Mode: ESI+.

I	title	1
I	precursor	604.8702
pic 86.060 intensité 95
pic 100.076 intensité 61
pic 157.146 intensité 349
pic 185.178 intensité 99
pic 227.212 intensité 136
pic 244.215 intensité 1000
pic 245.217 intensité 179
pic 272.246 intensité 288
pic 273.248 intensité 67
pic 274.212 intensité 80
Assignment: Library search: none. No confident formula. By mass alone: 100.076 C5H10NO+, 86.060 C4H8NO+. Retention time: 19.6 min.

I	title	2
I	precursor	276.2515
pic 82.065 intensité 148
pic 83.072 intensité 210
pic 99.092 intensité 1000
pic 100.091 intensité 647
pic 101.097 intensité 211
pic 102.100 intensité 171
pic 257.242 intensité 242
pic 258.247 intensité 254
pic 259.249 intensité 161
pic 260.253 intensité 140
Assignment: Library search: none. No confident formula. Retention time: 10.7 min.

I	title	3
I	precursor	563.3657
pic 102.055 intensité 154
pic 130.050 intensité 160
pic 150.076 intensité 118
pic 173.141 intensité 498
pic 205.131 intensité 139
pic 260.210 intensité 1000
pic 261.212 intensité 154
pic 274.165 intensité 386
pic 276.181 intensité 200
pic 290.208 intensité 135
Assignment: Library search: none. No confident formula. By mass alone: 130.050 C5H8NO3+, 102.055 C4H8NO2+. Retention time: 7.0 min.

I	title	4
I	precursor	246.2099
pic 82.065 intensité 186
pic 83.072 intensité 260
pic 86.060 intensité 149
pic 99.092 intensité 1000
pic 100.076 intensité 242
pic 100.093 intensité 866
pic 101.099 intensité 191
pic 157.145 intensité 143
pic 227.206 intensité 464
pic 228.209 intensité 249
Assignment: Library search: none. No confident formula. Retention time: 8.7 min.

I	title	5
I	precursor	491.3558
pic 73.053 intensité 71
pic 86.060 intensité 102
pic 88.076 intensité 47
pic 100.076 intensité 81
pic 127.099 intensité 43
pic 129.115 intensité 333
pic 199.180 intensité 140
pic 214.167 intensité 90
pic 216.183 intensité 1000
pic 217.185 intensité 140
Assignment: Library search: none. No confident formula. By mass alone: 100.076 C5H10NO+, 86.060 C4H8NO+. Retention time: 6.6 min.

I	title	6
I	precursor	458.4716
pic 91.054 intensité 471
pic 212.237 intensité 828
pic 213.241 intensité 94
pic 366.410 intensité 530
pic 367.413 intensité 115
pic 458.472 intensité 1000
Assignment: Likely benzyl-didodecyl-methylazanium, CCCCCCCCCCCC[N+](C)(CCCCCCCCCCCC)Cc1ccccc1 or a close isomer (C32H60N, [M]+). Class: Benzene and substituted derivatives. Retention time: 18.5 min.
Fragment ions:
- 91.054 C7H7+
- 212.237 C14H30N+
- 366.410 C25H52N+ (loss of C7H8)
- 458.472 C32H60N+ (precursor)
Ranked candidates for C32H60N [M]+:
- benzyl-didodecyl-methylazanium, CCCCCCCCCCCC[N+](C)(CCCCCCCCCCCC)Cc1ccccc1: 0.76
- not listed: 0.24

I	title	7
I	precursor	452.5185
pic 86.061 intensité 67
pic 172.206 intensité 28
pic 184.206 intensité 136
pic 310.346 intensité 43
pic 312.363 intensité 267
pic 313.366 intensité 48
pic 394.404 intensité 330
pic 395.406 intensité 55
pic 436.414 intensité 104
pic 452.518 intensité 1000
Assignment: Ion formula C31H66N+; adduct and structure open. A better scan would help confirm this. Retention time: 19.6 min.

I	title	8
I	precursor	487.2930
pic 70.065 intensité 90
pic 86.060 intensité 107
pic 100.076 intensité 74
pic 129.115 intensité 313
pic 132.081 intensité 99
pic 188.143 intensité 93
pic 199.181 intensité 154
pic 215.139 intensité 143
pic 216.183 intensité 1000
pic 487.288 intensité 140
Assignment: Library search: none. No confident formula. By mass alone: 132.081 C9H10N+, 100.076 C5H10NO+, 86.060 C4H8NO+, 70.065 C4H8N+. Retention time: 6.7 min.

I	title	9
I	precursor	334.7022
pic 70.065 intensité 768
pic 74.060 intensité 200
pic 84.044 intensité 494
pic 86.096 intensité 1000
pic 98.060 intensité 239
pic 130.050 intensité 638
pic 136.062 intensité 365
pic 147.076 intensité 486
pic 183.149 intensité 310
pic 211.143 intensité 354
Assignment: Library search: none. No confident formula. By mass alone: 130.050 C5H8NO3+, 86.096 C5H12N+, 84.044 C4H6NO+, 74.060 C3H8NO+, 70.065 C4H8N+. Retention time: 4.5 min.

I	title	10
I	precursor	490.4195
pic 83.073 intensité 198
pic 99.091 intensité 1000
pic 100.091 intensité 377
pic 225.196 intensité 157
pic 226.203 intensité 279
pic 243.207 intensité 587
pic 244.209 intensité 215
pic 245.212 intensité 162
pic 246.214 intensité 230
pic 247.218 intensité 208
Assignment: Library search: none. No confident formula. By mass alone: 99.091 C5H11N2+. Retention time: 8.9 min.

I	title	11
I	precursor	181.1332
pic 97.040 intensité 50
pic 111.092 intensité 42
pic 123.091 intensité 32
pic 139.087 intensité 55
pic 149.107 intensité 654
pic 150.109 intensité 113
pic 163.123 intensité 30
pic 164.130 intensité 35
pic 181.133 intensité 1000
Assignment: Ion C10H17N2O+, likely [M+H]+ of C10H16N2O; structure open. Retention time: 1.4 min.
Fragment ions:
- 97.040 C4H5N2O+ (loss of C6H12)
- 111.092 C6H11N2+ (loss of C4H6O)
- 123.091 C7H11N2+ (loss of C3H6O)
- 139.087 C7H11N2O+ (loss of C3H6)
- 149.107 C9H13N2+ (loss of CH4O)
- 163.123 C10H15N2+ (loss of H2O)
- 181.133 C10H17N2O+ (precursor)

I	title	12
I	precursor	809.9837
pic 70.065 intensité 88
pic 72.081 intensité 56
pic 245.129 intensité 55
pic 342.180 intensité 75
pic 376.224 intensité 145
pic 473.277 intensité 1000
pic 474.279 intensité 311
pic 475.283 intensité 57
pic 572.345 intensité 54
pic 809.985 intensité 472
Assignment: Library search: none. No confident formula. By mass alone: 72.081 C4H10N+, 70.065 C4H8N+. Retention time: 8.1 min.

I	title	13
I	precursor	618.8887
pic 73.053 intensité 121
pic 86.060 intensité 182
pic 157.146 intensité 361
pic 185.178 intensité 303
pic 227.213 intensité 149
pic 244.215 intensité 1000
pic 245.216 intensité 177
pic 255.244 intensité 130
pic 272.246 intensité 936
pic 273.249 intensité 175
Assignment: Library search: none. No confident formula. By mass alone: 86.060 C4H8NO+. Retention time: 20.4 min.

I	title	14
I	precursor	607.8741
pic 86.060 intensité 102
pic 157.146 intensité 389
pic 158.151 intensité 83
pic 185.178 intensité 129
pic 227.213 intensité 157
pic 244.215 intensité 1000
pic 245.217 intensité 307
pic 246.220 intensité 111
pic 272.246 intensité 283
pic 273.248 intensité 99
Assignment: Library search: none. No confident formula. By mass alone: 86.060 C4H8NO+. Retention time: 19.6 min.

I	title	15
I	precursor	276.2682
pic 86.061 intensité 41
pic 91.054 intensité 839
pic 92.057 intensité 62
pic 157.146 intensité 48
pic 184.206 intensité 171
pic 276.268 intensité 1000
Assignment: [M]+ of C19H34N; a weak lead is Benzyl-dimethyl-decylammonium, CCCCCCCCCC[N+](C)(C)Cc1ccccc1 or something close to it. Class: Benzene and substituted derivatives. Retention time: 10.2 min.
Fragment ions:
- 91.054 C7H7+ (loss of C12H27N)
- 184.206 C12H26N+ (loss of C7H8)
- 276.268 C19H34N+ (precursor)
Ranked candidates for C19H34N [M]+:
- Benzyl-dimethyl-decylammonium, CCCCCCCCCC[N+](C)(C)Cc1ccccc1: 0.60
- not listed: 0.40

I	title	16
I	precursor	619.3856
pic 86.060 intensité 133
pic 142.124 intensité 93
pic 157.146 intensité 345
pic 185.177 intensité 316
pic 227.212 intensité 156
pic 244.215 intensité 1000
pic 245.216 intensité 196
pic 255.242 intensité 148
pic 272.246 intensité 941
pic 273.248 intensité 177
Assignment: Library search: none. No confident formula. By mass alone: 86.060 C4H8NO+. Retention time: 20.4 min.

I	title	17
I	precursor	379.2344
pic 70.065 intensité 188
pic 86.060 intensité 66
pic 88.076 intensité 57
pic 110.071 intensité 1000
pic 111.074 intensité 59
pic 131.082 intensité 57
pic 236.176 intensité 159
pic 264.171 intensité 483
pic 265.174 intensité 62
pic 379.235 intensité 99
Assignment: Ion C19H31N4O4+, likely [M+H]+ of C19H30N4O4; structure open. Class: Carboxylic acids and derivatives. Retention time: 6.3 min.
Fragment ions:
- 70.065 C4H8N+
- 86.060 C4H8NO+
- 88.076 C4H10NO+
- 110.071 C5H8N3+
- 131.082 C5H11N2O2+
- 236.176 C13H22N3O+ (loss of C6H9NO3)
- 264.171 C14H22N3O2+ (loss of C5H9NO2)
- 379.235 C19H31N4O4+ (precursor)
Ranked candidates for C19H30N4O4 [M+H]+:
- CCCCCCCC(=O)NC(Cc1cnc[nH]1)C(=O)N1CCCC1C(=O)O (in silico): 0.19
- not listed: 0.81

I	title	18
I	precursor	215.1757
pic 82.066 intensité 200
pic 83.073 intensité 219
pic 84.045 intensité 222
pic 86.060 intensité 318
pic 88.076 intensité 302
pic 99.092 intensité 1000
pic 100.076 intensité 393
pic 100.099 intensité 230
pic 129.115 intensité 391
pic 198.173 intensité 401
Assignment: Ion C11H23N2O2+, likely [M+H]+ of C11H22N2O2; structure open. Retention time: 6.5 min.
Fragment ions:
- 82.066 C5H8N+ (loss of C6H15NO2)
- 84.045 C4H6NO+ (loss of C7H17NO)
- 86.060 C4H8NO+ (loss of C7H15NO)
- 88.076 C4H10NO+ (loss of C7H13NO)
- 99.092 C5H11N2+ (loss of C6H12O2)
- 100.076 C5H10NO+ (loss of C6H13NO)

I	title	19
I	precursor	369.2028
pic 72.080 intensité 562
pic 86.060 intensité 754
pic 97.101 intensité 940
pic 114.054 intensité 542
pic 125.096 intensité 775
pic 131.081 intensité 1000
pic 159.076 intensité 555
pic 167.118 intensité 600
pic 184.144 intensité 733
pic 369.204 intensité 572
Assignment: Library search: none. Tentative formulas, best first: C19H25N6O2+, score 0.12. By mass alone: 159.076 C6H11N2O3+, 131.081 C5H11N2O2+, 114.054 C5H8NO2+, 97.101 C7H13+, 86.060 C4H8NO+, 72.080 C4H10N+. Retention time: 4.6 min.

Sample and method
Organism or sample type: Burkholderia cenocepacia
Mass spectrometer: impact II
This injection: genotype: wild type; extract: C18 SPE; method: positive mode, impact II; medium: M9 minimal medium; strain: K56-2
Project: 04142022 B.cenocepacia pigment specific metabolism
